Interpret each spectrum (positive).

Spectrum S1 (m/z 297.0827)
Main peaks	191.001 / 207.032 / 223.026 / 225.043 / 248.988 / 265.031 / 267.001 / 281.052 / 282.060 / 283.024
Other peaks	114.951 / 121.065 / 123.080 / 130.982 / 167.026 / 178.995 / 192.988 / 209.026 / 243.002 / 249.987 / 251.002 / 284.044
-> [M+Na]+ of C12H13F3N2O2; best candidate, uncertain: Fluzinamide, CNC(=O)N1CC(Oc2cccc(C(F)(F)F)c2)C1. Some main peaks are unassigned, so the spectrum may be mixed. Eluted at 0.7 min.

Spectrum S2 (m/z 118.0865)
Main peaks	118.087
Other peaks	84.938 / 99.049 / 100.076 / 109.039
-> Ion formula C5H12NO2+; adduct and structure open. Eluted at 1.9 min.

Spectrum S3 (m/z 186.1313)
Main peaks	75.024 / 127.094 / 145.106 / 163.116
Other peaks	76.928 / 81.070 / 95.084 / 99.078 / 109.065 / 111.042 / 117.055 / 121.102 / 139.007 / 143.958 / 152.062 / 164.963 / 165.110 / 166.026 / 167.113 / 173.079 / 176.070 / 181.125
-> Small ions: 81.070 C6H9+. Formula: undetermined. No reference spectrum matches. Eluted at 2.9 min.

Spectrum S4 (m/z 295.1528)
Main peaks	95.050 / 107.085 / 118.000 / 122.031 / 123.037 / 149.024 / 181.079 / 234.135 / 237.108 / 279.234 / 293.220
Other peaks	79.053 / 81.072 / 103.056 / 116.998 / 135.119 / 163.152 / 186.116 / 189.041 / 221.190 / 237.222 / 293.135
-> Small ions: 107.085 C8H11+, 95.050 C6H7O+. Formula: undetermined. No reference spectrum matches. Eluted at 5.0 min.

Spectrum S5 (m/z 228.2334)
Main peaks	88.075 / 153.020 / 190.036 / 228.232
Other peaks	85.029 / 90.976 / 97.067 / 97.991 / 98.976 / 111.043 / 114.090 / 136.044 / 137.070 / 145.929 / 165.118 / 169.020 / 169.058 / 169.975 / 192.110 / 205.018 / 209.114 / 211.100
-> Tentative composition C14H30NO+. The call may need more than this one scan. Some main peaks are unassigned, so the spectrum may be mixed. Eluted at 5.5 min.

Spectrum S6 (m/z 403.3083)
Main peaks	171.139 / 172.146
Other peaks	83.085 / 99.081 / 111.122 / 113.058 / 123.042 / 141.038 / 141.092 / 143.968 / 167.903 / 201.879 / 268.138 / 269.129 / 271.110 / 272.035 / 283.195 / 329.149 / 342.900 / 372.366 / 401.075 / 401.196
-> Small ions: 171.139 C10H19O2+, 141.092 C8H13O2+, 99.081 C6H11O+, 83.085 C6H11+. Ranked ion formulas (unconfirmed): C23H39N4O2+ (score 0.11, explains 51%). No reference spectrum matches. Eluted at 6.7 min.

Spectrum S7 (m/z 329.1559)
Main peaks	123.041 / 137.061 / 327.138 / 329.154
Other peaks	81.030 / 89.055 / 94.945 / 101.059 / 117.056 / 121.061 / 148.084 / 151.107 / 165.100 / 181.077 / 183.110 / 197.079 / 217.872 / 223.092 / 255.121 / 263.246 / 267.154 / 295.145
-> Small ions: 151.107 C5H15N2O3+. Formula: undetermined. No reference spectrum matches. Eluted at 7.4 min.

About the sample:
Acquired on: maXis
Sample: run type: blank; method: maXis
Study: UCSF E lenta cultures of 30 isolates
MassIVE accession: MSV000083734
